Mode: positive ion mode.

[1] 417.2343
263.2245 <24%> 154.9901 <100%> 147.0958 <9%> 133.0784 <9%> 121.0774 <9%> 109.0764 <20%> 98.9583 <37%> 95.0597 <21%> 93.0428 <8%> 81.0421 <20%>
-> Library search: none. No confident formula. Fragments with one fitting formula: 109.0764 C6H9N2+, 95.0597 C5H7N2+. Observed at 304 s.

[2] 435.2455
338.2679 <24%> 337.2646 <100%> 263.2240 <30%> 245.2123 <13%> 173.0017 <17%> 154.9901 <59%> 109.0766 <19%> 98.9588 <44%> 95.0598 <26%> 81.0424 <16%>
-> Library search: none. No confident formula. Fragments with one fitting formula: 109.0766 C6H9N2+, 95.0598 C5H7N2+. Observed at 304 s.

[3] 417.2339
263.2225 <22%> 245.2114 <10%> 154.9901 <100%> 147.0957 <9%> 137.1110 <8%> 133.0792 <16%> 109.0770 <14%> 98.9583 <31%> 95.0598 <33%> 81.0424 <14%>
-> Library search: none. No confident formula. Fragments with one fitting formula: 95.0598 C5H7N2+. Observed at 305 s.

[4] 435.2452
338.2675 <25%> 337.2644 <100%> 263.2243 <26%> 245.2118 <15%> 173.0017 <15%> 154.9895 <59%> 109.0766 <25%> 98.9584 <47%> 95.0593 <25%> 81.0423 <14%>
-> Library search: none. No confident formula. Fragments with one fitting formula: 109.0766 C6H9N2+. Observed at 305 s.

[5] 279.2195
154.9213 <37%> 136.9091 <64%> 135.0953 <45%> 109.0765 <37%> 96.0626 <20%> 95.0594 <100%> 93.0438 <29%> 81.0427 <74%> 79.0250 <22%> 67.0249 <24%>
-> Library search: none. No confident formula. Fragments with one fitting formula: 109.0765 C6H9N2+. Observed at 305 s.

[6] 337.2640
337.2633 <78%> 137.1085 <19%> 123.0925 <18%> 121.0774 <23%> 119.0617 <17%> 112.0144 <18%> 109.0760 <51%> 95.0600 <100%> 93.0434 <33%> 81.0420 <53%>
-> Tentative composition C21H38OP+. Possibly formed in the source. Some main peaks are unassigned, so the spectrum may be mixed. Observed at 307 s.

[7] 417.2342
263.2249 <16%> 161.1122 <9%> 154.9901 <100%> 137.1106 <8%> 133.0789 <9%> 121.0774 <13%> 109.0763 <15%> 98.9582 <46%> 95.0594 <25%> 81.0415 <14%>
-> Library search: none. No confident formula. Fragments with one fitting formula: 109.0763 C6H9N2+. Observed at 308 s.

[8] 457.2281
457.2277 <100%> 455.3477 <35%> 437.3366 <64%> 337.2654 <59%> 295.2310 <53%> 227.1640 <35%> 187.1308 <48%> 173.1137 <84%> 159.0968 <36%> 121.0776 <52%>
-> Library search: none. No confident formula. Observed at 308 s.

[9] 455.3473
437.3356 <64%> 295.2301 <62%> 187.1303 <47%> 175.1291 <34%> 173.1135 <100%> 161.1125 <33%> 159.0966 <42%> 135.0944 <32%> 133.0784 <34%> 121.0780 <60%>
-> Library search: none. No confident formula. Mass differences fit H2O to 437.3356. Observed at 310 s.

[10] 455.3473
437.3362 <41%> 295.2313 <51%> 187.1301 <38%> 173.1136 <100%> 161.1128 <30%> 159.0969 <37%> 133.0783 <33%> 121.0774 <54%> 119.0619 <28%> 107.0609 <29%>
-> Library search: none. No confident formula. Mass differences fit H2O to 437.3362. Observed at 311 s.

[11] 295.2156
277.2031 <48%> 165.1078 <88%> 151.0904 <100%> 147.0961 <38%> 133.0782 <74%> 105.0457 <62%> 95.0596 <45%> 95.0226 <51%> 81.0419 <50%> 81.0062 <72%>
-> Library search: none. No confident formula. Fragments with one fitting formula: 95.0596 C5H7N2+. Observed at 311 s.

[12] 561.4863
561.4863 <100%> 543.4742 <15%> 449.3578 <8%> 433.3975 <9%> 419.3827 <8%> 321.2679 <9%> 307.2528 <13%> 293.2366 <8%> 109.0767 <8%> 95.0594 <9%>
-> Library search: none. No confident formula. Mass differences fit H2O to 543.4742. Fragments with one fitting formula: 109.0767 C6H9N2+. Observed at 313 s.

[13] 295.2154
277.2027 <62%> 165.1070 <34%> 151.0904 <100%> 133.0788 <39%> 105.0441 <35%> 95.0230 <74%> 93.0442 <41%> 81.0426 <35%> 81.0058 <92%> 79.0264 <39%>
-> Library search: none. No confident formula. Fragments with one fitting formula: 105.0441 C6H5N2+, 93.0442 C5H5N2+. Observed at 315 s.

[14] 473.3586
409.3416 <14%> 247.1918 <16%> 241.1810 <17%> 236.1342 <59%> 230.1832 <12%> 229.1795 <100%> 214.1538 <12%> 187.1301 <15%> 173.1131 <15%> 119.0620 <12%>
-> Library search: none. No confident formula. Mass differences fit CH2O2 + H2O to 409.3416. Observed at 318 s.

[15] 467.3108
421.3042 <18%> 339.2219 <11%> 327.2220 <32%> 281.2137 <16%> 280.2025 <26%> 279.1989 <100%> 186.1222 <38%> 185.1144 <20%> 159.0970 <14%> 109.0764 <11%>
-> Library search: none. No confident formula. Mass differences fit CH2O2 to 421.3042. Fragments with one fitting formula: 109.0764 C6H9N2+. Observed at 320 s.

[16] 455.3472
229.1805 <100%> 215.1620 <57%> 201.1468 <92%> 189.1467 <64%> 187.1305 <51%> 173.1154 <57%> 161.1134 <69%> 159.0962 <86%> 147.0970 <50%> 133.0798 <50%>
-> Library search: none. No confident formula. Observed at 320 s.

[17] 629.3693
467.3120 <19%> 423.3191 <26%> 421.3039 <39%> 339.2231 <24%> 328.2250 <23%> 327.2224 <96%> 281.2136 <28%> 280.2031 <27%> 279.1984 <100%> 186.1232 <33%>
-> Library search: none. No confident formula. Observed at 321 s.

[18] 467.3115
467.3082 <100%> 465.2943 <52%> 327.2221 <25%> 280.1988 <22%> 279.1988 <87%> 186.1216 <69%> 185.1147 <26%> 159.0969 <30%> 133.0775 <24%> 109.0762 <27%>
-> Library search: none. No confident formula. Fragments with one fitting formula: 109.0762 C6H9N2+. Observed at 321 s.

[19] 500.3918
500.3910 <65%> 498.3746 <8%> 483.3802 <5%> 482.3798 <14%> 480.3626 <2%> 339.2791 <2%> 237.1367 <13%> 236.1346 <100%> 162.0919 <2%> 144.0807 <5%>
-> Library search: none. No confident formula. Mass differences fit H2O to 482.3798. Fragments with one fitting formula: 144.0807 C10H10N+. Observed at 324 s.

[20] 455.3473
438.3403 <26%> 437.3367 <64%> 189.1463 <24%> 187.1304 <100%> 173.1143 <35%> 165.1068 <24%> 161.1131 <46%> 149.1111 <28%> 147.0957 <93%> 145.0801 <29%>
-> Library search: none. No confident formula. Mass differences fit H2O to 437.3367. Observed at 324 s.

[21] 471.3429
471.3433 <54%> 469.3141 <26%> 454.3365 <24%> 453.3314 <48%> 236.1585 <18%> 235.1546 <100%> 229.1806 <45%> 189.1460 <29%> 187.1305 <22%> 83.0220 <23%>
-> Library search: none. No confident formula. Mass differences fit H2O to 453.3314. Observed at 329 s.

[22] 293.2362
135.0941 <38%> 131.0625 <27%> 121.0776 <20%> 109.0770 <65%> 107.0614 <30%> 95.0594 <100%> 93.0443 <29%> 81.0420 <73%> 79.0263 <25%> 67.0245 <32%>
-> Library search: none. No confident formula. Fragments with one fitting formula: 93.0443 C5H5N2+. Observed at 335 s.

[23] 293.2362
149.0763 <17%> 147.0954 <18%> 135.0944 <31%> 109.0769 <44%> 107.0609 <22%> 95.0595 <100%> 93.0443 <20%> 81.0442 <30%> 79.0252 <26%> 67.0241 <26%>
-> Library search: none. No confident formula. Fragments with one fitting formula: 93.0443 C5H5N2+, 81.0442 C4H5N2+. Observed at 338 s.

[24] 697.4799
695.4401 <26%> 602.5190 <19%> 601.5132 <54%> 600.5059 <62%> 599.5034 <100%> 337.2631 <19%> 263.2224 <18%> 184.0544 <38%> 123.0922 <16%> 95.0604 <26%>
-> The ion is C39H70O8P+. A better scan would help confirm this. Observed at 338 s.

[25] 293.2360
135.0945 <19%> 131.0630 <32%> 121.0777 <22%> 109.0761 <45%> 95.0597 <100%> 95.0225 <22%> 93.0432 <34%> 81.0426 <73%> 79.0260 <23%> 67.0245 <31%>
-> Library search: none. No confident formula. Observed at 339 s.

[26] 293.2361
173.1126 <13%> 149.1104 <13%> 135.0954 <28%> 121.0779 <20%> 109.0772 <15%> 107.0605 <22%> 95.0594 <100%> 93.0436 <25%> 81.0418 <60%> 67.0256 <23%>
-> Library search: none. No confident formula. Observed at 340 s.

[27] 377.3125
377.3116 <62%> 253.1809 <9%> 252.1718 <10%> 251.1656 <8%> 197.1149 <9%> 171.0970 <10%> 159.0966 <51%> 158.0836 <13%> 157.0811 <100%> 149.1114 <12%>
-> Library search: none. No confident formula. Observed at 342 s.

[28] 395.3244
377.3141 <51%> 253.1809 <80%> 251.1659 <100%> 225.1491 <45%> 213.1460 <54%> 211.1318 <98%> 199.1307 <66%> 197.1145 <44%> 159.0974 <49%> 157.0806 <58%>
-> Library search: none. No confident formula. Mass differences fit H2O to 377.3141. Observed at 352 s.

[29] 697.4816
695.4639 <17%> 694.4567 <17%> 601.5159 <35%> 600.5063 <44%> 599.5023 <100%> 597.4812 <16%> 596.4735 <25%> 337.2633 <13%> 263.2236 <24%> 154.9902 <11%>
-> Probably PA 36:4, C39H69O8P, as [M+H]+. Observed at 358 s.

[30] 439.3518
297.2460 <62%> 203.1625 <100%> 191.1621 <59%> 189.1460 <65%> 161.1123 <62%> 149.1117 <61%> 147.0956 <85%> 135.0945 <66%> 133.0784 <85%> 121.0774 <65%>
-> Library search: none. No confident formula. Observed at 368 s.

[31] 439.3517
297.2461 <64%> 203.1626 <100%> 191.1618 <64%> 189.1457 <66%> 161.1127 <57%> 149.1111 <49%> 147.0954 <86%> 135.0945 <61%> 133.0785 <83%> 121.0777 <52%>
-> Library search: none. No confident formula. Observed at 370 s.

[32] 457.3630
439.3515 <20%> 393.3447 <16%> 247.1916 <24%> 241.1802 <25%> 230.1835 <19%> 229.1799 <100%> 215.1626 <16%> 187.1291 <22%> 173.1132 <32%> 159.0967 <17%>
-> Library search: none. No confident formula. Mass differences fit H2O to 439.3515, CH2O2 + H2O to 393.3447. Observed at 370 s.

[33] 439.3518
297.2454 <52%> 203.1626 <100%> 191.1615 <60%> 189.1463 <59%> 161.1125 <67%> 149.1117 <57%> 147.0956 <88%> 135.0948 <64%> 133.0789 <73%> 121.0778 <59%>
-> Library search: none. No confident formula. Observed at 371 s.

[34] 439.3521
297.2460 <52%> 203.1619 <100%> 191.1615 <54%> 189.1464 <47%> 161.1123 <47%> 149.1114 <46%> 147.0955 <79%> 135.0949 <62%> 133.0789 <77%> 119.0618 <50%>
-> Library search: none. No confident formula. Observed at 373 s.

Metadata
Source: Tricholoma murrillianum
Instrument: impact HD
Extract: methanol
Setting: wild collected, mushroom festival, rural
Material: mushroom fruiting body tissue
Study: Mount Pisgah Mushrooms 2019 Samples
